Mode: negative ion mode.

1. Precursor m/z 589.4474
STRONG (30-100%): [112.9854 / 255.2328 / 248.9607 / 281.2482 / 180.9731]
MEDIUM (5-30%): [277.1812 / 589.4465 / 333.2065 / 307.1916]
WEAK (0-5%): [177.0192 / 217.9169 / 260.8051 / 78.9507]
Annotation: Ion formula probably C36H61O6-. This scan alone may not settle the call. Much of the strong signal is not assigned to this ion. The spectrum may be mixed. Retention time: 9.8 min. CE 30.

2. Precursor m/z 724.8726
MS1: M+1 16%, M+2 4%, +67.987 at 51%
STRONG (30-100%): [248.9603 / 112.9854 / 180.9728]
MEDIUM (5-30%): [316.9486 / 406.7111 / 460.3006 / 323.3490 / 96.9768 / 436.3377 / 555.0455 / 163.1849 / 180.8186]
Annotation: Reads as salt cluster ion (C11H7O18F6Na8-). Retention time: 9.8 min. CE 30.

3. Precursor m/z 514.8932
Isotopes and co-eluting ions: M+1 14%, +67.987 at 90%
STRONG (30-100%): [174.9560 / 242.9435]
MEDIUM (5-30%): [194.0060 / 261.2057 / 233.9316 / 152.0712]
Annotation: Reads as inorganic or metal-containing ion. Retention time: 9.8 min. CE 30.

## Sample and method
Sample origin: Helicoverpa armigera
Mass spectrometer: Thermo Fusion Tribrid Orbitrap
Study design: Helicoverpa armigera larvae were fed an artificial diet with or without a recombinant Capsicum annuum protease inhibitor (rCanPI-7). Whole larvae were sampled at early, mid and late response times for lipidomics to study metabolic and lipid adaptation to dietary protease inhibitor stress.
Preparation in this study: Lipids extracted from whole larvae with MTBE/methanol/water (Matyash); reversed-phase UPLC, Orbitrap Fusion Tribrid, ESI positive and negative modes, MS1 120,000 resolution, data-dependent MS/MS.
This injection: time: late response (48 h); medium: artificial diet; material: whole larvae; method: negative mode; treatment: artificial diet (control)
Data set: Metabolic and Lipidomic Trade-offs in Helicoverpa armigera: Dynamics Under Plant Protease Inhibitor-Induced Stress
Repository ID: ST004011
